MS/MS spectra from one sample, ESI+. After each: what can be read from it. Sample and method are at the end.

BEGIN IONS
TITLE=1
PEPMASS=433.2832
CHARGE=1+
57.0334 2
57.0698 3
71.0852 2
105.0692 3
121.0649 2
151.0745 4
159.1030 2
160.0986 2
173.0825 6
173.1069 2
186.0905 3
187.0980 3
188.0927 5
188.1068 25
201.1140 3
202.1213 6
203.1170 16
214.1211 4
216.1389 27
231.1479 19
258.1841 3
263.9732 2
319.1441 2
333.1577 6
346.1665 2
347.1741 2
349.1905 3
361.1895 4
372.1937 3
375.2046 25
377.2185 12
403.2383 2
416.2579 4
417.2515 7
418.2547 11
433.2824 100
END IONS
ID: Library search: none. Tentative formulas, best first: C23H37N4O4+, score 0.45. Losses from the precursor: NH3 to 416.2579, C4H8 to 377.2185. Fragments with one fitting formula: 159.1030 C8H15O3+, 71.0852 C5H11+, 57.0698 C4H9+, 57.0334 C3H5O+. Elutes at 535 s.

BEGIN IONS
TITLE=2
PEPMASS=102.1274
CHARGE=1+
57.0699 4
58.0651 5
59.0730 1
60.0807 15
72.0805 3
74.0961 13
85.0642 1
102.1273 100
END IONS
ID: The ion is C6H16N+. Likely class: Organonitrogen compounds. This scan alone may not settle the call. Elutes at 538 s.
Peak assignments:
  m/z 57.0699 C4H9+ (loss of C2H7N)
  m/z 58.0651 C3H8N+ (loss of C3H8)
  m/z 60.0807 C3H10N+ (loss of C3H6)
  m/z 72.0805 C4H10N+ (loss of C2H6)
  m/z 74.0961 C4H12N+ (loss of C2H4)
  m/z 102.1273 precursor

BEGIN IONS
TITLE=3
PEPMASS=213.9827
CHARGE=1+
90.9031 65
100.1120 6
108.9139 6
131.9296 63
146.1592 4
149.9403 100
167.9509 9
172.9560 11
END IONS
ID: Reads as inorganic or metal-containing ion. Elutes at 543 s.

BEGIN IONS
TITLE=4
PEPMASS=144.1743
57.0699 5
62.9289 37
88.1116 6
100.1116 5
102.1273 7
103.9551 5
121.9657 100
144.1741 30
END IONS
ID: Best ion formula, uncertain: C9H22N+. The call may need more than this one scan. Much of the strong signal is not assigned to this ion. Elutes at 541 s.

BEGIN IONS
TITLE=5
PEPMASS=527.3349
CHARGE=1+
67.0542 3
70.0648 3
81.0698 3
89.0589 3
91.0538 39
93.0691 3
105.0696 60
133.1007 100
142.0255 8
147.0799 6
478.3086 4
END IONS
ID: Likely formula C32H46O6 ([M+H]+, ion C32H47O6+). This scan alone may not settle the call. Elutes at 537 s.
Peak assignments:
  m/z 91.0538 C7H7+
  m/z 105.0696 C8H9+
  m/z 133.1007 C10H13+
  m/z 147.0799 C10H11O+

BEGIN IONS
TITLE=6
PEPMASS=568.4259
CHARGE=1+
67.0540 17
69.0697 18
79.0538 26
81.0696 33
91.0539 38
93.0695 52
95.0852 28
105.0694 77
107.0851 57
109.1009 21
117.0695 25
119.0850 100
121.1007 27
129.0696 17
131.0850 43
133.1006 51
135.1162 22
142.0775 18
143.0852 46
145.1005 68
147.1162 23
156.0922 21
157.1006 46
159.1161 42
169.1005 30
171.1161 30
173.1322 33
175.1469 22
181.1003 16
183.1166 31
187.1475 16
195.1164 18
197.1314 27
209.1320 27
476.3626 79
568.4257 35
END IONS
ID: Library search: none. No confident formula. Fragments with one fitting formula: 69.0697 C5H9+, 67.0540 C5H7+. Elutes at 536 s.

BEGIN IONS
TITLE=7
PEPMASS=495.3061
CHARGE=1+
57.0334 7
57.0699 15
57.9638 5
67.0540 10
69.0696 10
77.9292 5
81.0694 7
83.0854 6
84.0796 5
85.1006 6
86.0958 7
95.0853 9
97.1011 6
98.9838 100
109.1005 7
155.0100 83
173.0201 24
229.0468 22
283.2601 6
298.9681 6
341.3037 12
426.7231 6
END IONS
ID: Likely formula C24H47O8P ([M+H]+, ion C24H48O8P+). Likely class: Glycerophospholipids. Elutes at 538 s.
Peak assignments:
  m/z 57.0334 C3H5O+
  m/z 57.0699 C4H9+
  m/z 67.0540 C5H7+
  m/z 69.0696 C5H9+
  m/z 81.0694 C6H9+
  m/z 83.0854 C6H11+
  m/z 85.1006 C6H13+
  m/z 95.0853 C7H11+
  m/z 97.1011 C7H13+
  m/z 98.9838 H4O4P+
  m/z 109.1005 C8H13+
  m/z 155.0100 C3H8O5P+
  m/z 229.0468 C6H14O7P+

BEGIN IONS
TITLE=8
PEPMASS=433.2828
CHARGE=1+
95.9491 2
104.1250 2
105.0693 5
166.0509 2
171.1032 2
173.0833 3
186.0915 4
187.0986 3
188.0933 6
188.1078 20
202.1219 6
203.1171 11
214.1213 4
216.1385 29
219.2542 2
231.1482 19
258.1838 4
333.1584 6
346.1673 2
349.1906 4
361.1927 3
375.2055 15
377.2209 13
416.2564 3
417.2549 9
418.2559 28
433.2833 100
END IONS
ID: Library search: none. Tentative formulas, best first: C23H37N4O4+, score 0.41. Losses from the precursor: C4H8 to 377.2209. Elutes at 543 s.

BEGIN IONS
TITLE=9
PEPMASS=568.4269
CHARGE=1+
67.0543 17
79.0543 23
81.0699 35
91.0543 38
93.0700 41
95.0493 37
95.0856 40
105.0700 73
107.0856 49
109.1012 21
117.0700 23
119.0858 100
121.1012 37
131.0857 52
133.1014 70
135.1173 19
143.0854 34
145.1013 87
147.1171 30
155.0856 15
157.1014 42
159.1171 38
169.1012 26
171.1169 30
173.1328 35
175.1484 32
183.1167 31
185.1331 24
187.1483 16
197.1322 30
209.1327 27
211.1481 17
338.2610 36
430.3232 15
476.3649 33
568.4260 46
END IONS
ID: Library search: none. No confident formula. Fragments with one fitting formula: 173.1328 C13H17+, 159.1171 C12H15+, 157.1014 C12H13+, 155.0856 C12H11+, 147.1171 C11H15+, 145.1013 C11H13+, 135.1173 C10H15+, 133.1014 C10H13+, 131.0857 C10H11+, 121.1012 C9H13+, 119.0858 C9H11+, 117.0700 C9H9+, 109.1012 C8H13+, 107.0856 C8H11+, 105.0700 C8H9+, 95.0856 C7H11+, 93.0700 C7H9+, 91.0543 C7H7+, 81.0699 C6H9+, 79.0543 C6H7+, 67.0543 C5H7+. Commonly read as 91.0543 (benzyl or tropylium), though other structures fit. Elutes at 544 s.

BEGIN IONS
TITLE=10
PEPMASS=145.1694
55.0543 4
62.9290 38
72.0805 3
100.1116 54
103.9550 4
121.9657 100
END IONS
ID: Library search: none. No confident formula. Losses from the precursor: C2H7N to 100.1116. Fragments with one fitting formula: 100.1116 C6H14N+. Elutes at 538 s.

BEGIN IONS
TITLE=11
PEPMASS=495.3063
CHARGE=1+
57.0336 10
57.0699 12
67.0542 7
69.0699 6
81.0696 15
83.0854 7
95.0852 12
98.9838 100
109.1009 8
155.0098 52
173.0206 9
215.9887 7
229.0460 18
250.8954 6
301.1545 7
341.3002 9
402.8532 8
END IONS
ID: Likely formula C24H47O8P ([M+H]+, ion C24H48O8P+). Likely class: Glycerophospholipids. Elutes at 542 s.
Peak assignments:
  m/z 57.0336 C3H5O+
  m/z 57.0699 C4H9+
  m/z 67.0542 C5H7+
  m/z 69.0699 C5H9+
  m/z 81.0696 C6H9+
  m/z 83.0854 C6H11+
  m/z 95.0852 C7H11+
  m/z 98.9838 H4O4P+
  m/z 109.1009 C8H13+
  m/z 155.0098 C3H8O5P+
  m/z 173.0206 C3H10O6P+

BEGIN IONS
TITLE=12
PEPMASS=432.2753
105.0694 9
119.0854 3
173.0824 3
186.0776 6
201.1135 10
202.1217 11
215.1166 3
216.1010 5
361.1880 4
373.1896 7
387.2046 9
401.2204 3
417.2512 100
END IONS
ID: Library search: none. Tentative formulas, best first: C25H38NO5+, score 0.58. Assuming C25H38NO5+: assigned ions: 201.1135 C10H17O4+, 186.0776 C8H12NO4+, 105.0694 C8H9+. Elutes at 540 s.

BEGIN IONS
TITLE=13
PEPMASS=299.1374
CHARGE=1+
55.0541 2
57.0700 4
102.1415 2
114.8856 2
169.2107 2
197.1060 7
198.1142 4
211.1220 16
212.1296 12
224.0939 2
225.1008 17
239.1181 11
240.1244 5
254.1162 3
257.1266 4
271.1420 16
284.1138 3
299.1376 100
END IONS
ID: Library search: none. No confident formula. Losses from the precursor: CO to 271.1420, C2H2O to 257.1266, CH3NO to 254.1162. Fragments with one fitting formula: 57.0700 C4H9+, 55.0541 C4H7+. Elutes at 537 s.

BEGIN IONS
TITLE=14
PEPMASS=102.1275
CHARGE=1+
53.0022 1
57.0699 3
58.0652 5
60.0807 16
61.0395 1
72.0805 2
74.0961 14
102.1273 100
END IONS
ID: The ion is C6H16N+. Likely class: Organonitrogen compounds. This scan alone may not settle the call. Elutes at 534 s.
Peak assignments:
  m/z 57.0699 C4H9+ (loss of C2H7N)
  m/z 58.0652 C3H8N+ (loss of C3H8)
  m/z 60.0807 C3H10N+ (loss of C3H6)
  m/z 72.0805 C4H10N+ (loss of C2H6)
  m/z 74.0961 C4H12N+ (loss of C2H4)
  m/z 102.1273 precursor

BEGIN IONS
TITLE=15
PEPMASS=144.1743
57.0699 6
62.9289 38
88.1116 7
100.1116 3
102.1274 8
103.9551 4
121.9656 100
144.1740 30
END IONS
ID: Best ion formula, uncertain: C9H22N+. Much of the strong signal is not assigned to this ion. Elutes at 537 s.

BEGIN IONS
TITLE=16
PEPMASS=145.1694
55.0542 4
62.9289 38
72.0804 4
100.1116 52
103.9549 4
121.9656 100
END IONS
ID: Best ion formula, uncertain: C8H21N2+. This scan alone may not settle the call. Much of the strong signal is not assigned to this ion. Elutes at 542 s.

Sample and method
Species: Mus musculus
Instrument: Q Exactive
Strain: C57BL/6J
Material: feces
Method: Q Exactive
Title: Hyperglycemic Gut Antibiotic Resilience
